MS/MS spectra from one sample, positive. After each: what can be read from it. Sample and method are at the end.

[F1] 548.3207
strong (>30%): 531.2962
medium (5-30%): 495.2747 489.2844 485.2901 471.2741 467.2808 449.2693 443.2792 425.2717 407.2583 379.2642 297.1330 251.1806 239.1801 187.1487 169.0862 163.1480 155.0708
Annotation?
Precursor loses NH3 to 531.2962. By mass alone: 155.0708 C8H11O3+. tR 285 s.

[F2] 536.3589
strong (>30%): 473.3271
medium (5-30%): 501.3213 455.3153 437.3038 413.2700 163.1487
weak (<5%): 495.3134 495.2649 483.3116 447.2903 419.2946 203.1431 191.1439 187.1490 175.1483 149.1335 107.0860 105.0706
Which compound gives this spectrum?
Tentative composition C30H50NO7+. (p = 0.83). tR 263 s.
Assigned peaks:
501.3213: C30H45O6+ (loss of H2O + NH3)
473.3271: C29H45O5+ (loss of CH5NO2)
419.2946: C29H39O2+
203.1431: C14H19O+
191.1439: C13H19O+
163.1487: C12H19+

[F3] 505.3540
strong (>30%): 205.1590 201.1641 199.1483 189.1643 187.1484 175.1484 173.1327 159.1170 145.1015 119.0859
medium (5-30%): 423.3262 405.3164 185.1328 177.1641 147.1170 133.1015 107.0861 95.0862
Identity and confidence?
Tentatively Arjungenin, CC1(C)CCC2(C(=O)O)CCC3(C)C(=CCC4C5(C)CC(O)C(O)C(C)(CO)C5CCC43C)C2C1O or a related isomer (C30H48O6, [M+H]+). (p = 0.59). tR 252 s.
Assigned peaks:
423.3262: C29H43O2+ (loss of CH6O4)
405.3164: C29H41O+
205.1590: C14H21O+
201.1641: C15H21+
199.1483: C15H19+
189.1643: C14H21+
187.1484: C14H19+
185.1328: C14H17+
177.1641: C13H21+
175.1484: C13H19+
173.1327: C13H17+
159.1170: C12H15+
147.1170: C11H15+
145.1015: C11H13+
133.1015: C10H13+
119.0859: C9H11+
107.0861: C8H11+
95.0862: C7H11+
Candidates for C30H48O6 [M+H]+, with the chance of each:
Myrianthic acid, CC1CCC2(C(=O)O)CCC3(C)C(=CCC4C5(C)CC(O)C(O)C(C)(CO)C5CCC43C)C2C1(C)O, p=15%
Arjungenin, CC1(C)CCC2(C(=O)O)CCC3(C)C(=CCC4C5(C)CC(O)C(O)C(C)(CO)C5CCC43C)C2C1O, p=10%
1,2,3,19-Tetrahydroxyurs-12-en-28-oic acid, CC1CCC2(C(=O)O)CCC3(C)C(=CCC4C5(C)C(O)C(O)C(O)C(C)(C)C5CCC43C)C2C1(C)O, p=4%
something else, p=71%

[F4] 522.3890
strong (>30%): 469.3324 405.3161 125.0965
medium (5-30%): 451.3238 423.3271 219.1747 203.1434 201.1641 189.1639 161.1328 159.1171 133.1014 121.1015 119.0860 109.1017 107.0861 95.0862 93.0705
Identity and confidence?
By mass alone: 161.1328 C12H17+, 159.1171 C12H15+, 133.1014 C10H13+, 125.0965 C8H13O+, 121.1015 C9H13+, 119.0860 C9H11+, 109.1017 C8H13+, 107.0861 C8H11+, 95.0862 C7H11+, 93.0705 C7H9+. tR 262 s.

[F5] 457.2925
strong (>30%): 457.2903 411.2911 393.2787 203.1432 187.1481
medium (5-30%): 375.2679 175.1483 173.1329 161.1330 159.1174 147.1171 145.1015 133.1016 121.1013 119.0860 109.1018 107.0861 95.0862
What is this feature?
By mass alone: 173.1329 C13H17+, 161.1330 C12H17+, 159.1174 C12H15+, 147.1171 C11H15+, 145.1015 C11H13+, 133.1016 C10H13+, 121.1013 C9H13+, 119.0860 C9H11+, 109.1018 C8H13+, 107.0861 C8H11+, 95.0862 C7H11+. tR 289 s.

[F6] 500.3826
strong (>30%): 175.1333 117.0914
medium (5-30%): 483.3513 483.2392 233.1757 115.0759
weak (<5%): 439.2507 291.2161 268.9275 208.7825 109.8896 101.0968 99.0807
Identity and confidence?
[M+NH4]+ of C24H50O9; best candidate, uncertain: PPG (8), CC(O)COC(C)COC(C)COC(C)COC(C)COC(C)COC(C)COC(C)CO. (p = 0.65). tR 269 s.
Assigned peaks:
233.1757: C12H25O4+
175.1333: C9H19O3+
117.0914: C6H13O2+
115.0759: C6H11O2+
Candidates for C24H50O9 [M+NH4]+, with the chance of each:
PPG (8), CC(O)COC(C)COC(C)COC(C)COC(C)COC(C)COC(C)COC(C)CO, p=65%
OCCCOCCCOCCCOCCCOCCCOCCCOCCCOCCCO, p=5%
CC(O)COC(C)COC(C)COC(C)COCC(C)OCC(C)OCC(C)OCC(C)O, p=4%
something else, p=26%

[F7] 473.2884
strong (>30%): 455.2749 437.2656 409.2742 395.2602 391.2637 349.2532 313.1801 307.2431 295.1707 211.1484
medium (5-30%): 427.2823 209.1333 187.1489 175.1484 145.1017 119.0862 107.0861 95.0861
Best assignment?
Tentative composition C26H42NaO6+. (p = 0.77). tR 270 s.
Assigned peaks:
427.2823: C25H40NaO4+ (loss of CH2O2)
409.2742: C25H38NaO3+ (loss of CH2O2 + H2O)
395.2602: C26H35O3+ (loss of H7NaO3)
349.2532: C25H33O+
307.2431: C23H31+
211.1484: C16H19+
209.1333: C16H17+
187.1489: C14H19+
175.1484: C13H19+
145.1017: C11H13+
119.0862: C9H11+
107.0861: C8H11+
95.0861: C7H11+

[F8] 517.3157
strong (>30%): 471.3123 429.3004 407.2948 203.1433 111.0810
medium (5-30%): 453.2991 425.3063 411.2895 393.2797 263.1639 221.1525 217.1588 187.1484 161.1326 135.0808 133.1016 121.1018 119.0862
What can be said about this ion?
Likely formula C30H44O7 ([M+H]+, ion C30H45O7+). (p = 0.88). tR 296 s.
Assigned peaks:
471.3123: C29H43O5+ (loss of CH2O2)
429.3004: C27H41O4+ (loss of C3H4O3)
425.3063: C28H41O3+ (loss of C2H4O4)
411.2895: C27H39O3+
407.2948: C28H39O2+
393.2797: C27H37O2+
217.1588: C15H21O+
203.1433: C14H19O+
187.1484: C14H19+
161.1326: C12H17+
135.0808: C9H11O+
133.1016: C10H13+
121.1018: C9H13+
119.0862: C9H11+
111.0810: C7H11O+
Candidates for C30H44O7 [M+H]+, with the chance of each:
CC1(C(=O)O)CCC2(C)CCC3(C)C(=CC(=O)C4C(C)(CC(=O)O)C(C(C)(C)C(=O)O)CCC43C)C2C1, p=11%
something else, p=89%

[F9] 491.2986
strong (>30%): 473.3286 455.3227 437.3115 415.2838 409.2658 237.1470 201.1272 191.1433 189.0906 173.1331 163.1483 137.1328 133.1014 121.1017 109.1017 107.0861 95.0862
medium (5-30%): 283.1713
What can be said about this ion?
Tentative composition C26H44NaO7+. (p = 0.56). tR 285 s.
Assigned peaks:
415.2838: C24H40NaO4+ (loss of C2H4O3)
237.1470: C12H22NaO3+
201.1272: C14H17O+
191.1433: C13H19O+
173.1331: C13H17+
163.1483: C12H19+
137.1328: C10H17+
133.1014: C10H13+
121.1017: C9H13+
109.1017: C8H13+
107.0861: C8H11+
95.0862: C7H11+

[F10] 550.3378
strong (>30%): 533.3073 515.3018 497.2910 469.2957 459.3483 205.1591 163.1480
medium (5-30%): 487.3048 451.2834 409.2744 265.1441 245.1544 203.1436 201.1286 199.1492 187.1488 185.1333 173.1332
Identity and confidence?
Tentative composition C30H48NO8+. (p = 0.89). tR 273 s.
Assigned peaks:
515.3018: C30H43O7+ (loss of H2O + NH3)
497.2910: C30H41O6+ (loss of 2 H2O + NH3)
469.2957: C29H41O5+ (loss of CH7NO3)
459.3483: C29H47O4+ (loss of CHNO4)
409.2744: C27H37O3+
265.1441: C15H21O4+
245.1544: C16H21O2+
205.1591: C14H21O+
203.1436: C14H19O+
201.1286: C14H17O+
199.1492: C15H19+
187.1488: C14H19+
185.1333: C14H17+
173.1332: C13H17+
163.1480: C12H19+

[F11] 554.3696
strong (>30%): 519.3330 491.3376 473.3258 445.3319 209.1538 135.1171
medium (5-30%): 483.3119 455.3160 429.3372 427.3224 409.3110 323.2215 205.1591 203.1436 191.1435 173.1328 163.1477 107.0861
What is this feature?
Tentative composition C30H52NO8+. (p = 0.81). tR 268 s.
Assigned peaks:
519.3330: C30H47O7+ (loss of H2O + NH3)
491.3376: C29H47O6+ (loss of CH5NO2)
483.3119: C30H43O5+ (loss of H9NO3)
455.3160: C29H43O4+ (loss of CH9NO4)
445.3319: C28H45O4+
429.3372: C28H45O3+
427.3224: C28H43O3+
409.3110: C28H41O2+
209.1538: C13H21O2+
205.1591: C14H21O+
203.1436: C14H19O+
191.1435: C13H19O+
173.1328: C13H17+
135.1171: C10H15+
107.0861: C8H11+

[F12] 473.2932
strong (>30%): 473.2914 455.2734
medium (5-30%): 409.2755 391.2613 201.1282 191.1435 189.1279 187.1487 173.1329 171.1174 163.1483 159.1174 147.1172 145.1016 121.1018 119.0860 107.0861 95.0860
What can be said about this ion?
By mass alone: 173.1329 C13H17+, 171.1174 C13H15+, 163.1483 C12H19+, 159.1174 C12H15+, 147.1172 C11H15+, 145.1016 C11H13+, 121.1018 C9H13+, 119.0860 C9H11+, 107.0861 C8H11+, 95.0860 C7H11+. tR 276 s.

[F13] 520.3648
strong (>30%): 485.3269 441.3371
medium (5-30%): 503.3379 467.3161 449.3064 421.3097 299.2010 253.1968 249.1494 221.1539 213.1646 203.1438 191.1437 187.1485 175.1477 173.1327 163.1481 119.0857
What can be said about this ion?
Tentative composition C30H50NO6+. (p = 0.79). tR 284 s.
Assigned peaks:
503.3379: C30H47O6+ (loss of NH3)
485.3269: C30H45O5+ (loss of H2O + NH3)
467.3161: C30H43O4+ (loss of 2 H2O + NH3)
449.3064: C30H41O3+ (loss of H9NO3)
441.3371: C29H45O3+ (loss of CH5NO3)
299.2010: C20H27O2+
253.1968: C19H25+
249.1494: C15H21O3+
221.1539: C14H21O2+
213.1646: C16H21+
203.1438: C14H19O+
191.1437: C13H19O+
187.1485: C14H19+
173.1327: C13H17+
163.1481: C12H19+
119.0857: C9H11+

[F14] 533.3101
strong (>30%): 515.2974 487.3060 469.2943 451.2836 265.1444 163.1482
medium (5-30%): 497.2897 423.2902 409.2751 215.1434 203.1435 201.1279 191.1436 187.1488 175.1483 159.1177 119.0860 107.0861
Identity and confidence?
Tentative composition C30H45O8+. Another ion of the same compound would help confirm this. (p = 0.69). tR 274 s.
Assigned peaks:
487.3060: C29H43O6+ (loss of CH2O2)
423.2902: C28H39O3+
409.2751: C27H37O3+
265.1444: C15H21O4+
215.1434: C15H19O+
203.1435: C14H19O+
201.1279: C14H17O+
191.1436: C13H19O+
187.1488: C14H19+
175.1483: C13H19+
163.1482: C12H19+
159.1177: C12H15+
119.0860: C9H11+
107.0861: C8H11+

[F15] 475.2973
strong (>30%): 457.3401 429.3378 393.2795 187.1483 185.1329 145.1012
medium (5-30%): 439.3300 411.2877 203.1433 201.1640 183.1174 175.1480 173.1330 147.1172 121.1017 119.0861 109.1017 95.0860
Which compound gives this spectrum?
By mass alone: 173.1330 C13H17+, 147.1172 C11H15+, 145.1012 C11H13+, 121.1017 C9H13+, 119.0861 C9H11+, 109.1017 C8H13+, 95.0860 C7H11+. Formula candidates: C28H44O4P+ (75% of fragment height). tR 282 s.

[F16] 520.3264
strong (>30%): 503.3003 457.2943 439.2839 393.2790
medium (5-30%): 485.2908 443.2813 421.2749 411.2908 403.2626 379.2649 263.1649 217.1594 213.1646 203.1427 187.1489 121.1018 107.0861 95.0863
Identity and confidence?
Tentative composition C29H46NO7+. (p = 0.53). tR 298 s.
Assigned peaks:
503.3003: C29H43O7+ (loss of NH3)
485.2908: C29H41O6+ (loss of H2O + NH3)
443.2813: C27H39O5+ (loss of C2H7NO2)
421.2749: C28H37O3+ (loss of CH9NO4)
411.2908: C27H39O3+
393.2790: C27H37O2+
379.2649: C26H35O2+
263.1649: C16H23O3+
217.1594: C15H21O+
213.1646: C16H21+
187.1489: C14H19+
121.1018: C9H13+
107.0861: C8H11+
95.0863: C7H11+

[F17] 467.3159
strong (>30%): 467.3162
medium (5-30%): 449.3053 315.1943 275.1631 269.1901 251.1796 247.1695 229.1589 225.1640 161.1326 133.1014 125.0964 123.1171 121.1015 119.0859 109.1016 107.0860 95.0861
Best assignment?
Tentative composition C30H43O4+. (p = 0.89). tR 246 s.
Assigned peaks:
467.3162: precursor
449.3053: C30H41O3+ (loss of H2O)
269.1901: C19H25O+
251.1796: C19H23+
247.1695: C16H23O2+
229.1589: C16H21O+
225.1640: C17H21+
161.1326: C12H17+
133.1014: C10H13+
125.0964: C8H13O+
123.1171: C9H15+
121.1015: C9H13+
119.0859: C9H11+
109.1016: C8H13+
107.0860: C8H11+
95.0861: C7H11+

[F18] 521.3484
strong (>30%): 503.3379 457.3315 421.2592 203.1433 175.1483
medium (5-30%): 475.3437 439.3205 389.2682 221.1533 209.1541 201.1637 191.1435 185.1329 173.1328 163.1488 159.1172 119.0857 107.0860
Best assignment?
Likely formula C30H48O7 ([M+H]+, ion C30H49O7+). (p = 0.81). tR 245 s.
Assigned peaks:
503.3379: C30H47O6+ (loss of H2O)
475.3437: C29H47O5+ (loss of CH2O2)
457.3315: C29H45O4+ (loss of CH2O2 + H2O)
421.2592: C24H37O6+
209.1541: C13H21O2+
203.1433: C14H19O+
201.1637: C15H21+
191.1435: C13H19O+
185.1329: C14H17+
175.1483: C13H19+
173.1328: C13H17+
163.1488: C12H19+
159.1172: C12H15+
119.0857: C9H11+
107.0860: C8H11+

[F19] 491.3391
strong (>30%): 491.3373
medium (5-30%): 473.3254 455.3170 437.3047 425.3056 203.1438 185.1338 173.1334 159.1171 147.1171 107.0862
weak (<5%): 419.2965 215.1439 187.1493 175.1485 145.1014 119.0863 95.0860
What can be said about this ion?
Tentative composition C29H47O6+. (p = 0.73). tR 230 s.
Assigned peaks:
491.3373: precursor
455.3170: C29H43O4+ (loss of 2 H2O)
425.3056: C28H41O3+ (loss of CH6O3)
419.2965: C29H39O2+ (loss of H8O4)
215.1439: C15H19O+
203.1438: C14H19O+
187.1493: C14H19+
185.1338: C14H17+
175.1485: C13H19+
173.1334: C13H17+
159.1171: C12H15+
147.1171: C11H15+
145.1014: C11H13+
119.0863: C9H11+
107.0862: C8H11+
95.0860: C7H11+

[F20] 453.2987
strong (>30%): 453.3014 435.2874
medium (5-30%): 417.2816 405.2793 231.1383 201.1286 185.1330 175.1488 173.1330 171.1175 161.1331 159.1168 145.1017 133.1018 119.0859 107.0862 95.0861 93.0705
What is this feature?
Tentative composition C24H46KO5+. Another ion of the same compound would help confirm this. (p = 0.54). tR 290 s.
Assigned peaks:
453.3014: precursor
435.2874: C24H44KO4+ (loss of H2O)
405.2793: C23H42KO3+ (loss of CH4O2)
201.1286: C14H17O+
185.1330: C14H17+
175.1488: C13H19+
173.1330: C13H17+
171.1175: C13H15+
161.1331: C12H17+
159.1168: C12H15+
145.1017: C11H13+
133.1018: C10H13+
119.0859: C9H11+
107.0862: C8H11+
95.0861: C7H11+
93.0705: C7H9+

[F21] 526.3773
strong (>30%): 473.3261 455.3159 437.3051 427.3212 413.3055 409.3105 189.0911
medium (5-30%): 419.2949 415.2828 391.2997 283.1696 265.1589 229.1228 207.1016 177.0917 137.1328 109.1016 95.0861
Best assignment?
By mass alone: 137.1328 C10H17+, 109.1016 C8H13+, 95.0861 C7H11+. tR 286 s.

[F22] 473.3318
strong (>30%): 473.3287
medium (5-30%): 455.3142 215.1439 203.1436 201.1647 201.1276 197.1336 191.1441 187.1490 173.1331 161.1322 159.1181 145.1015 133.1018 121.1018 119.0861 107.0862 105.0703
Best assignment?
By mass alone: 173.1331 C13H17+, 145.1015 C11H13+, 133.1018 C10H13+, 121.1018 C9H13+, 119.0861 C9H11+, 107.0862 C8H11+, 105.0703 C8H9+. tR 263 s.

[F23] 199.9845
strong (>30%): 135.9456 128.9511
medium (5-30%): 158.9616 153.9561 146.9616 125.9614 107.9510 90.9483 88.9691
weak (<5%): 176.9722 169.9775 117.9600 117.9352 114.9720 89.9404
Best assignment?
Reads as inorganic or metal-containing ion. (p = 0.80). tR 269 s.

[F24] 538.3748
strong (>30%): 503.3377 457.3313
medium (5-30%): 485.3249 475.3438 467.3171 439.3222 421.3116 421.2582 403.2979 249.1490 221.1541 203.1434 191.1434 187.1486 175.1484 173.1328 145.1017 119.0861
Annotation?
Tentative composition C30H52NO7+. (p = 0.85). tR 245 s.
Assigned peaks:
503.3377: C30H47O6+ (loss of H2O + NH3)
475.3438: C29H47O5+ (loss of CH5NO2)
467.3171: C30H43O4+ (loss of H9NO3)
457.3313: C29H45O4+ (loss of CH7NO3)
439.3222: C29H43O3+ (loss of CH9NO4)
421.3116: C29H41O2+
249.1490: C15H21O3+
221.1541: C14H21O2+
203.1434: C14H19O+
191.1434: C13H19O+
187.1486: C14H19+
175.1484: C13H19+
173.1328: C13H17+
145.1017: C11H13+
119.0861: C9H11+

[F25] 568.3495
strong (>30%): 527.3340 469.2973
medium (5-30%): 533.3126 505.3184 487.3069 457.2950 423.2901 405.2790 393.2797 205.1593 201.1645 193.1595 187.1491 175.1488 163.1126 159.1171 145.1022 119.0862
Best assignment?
Tentative composition C30H50NO9+. Some main peaks are unassigned, so the spectrum may be mixed. tR 254 s.

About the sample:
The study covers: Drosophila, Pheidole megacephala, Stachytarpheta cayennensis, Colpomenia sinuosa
MS platform: Q Exactive
Extract: methanol-water (7:3)
Method: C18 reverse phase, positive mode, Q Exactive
Latitude and longitude as deposited: 21.63 N, 158.04 W
Project: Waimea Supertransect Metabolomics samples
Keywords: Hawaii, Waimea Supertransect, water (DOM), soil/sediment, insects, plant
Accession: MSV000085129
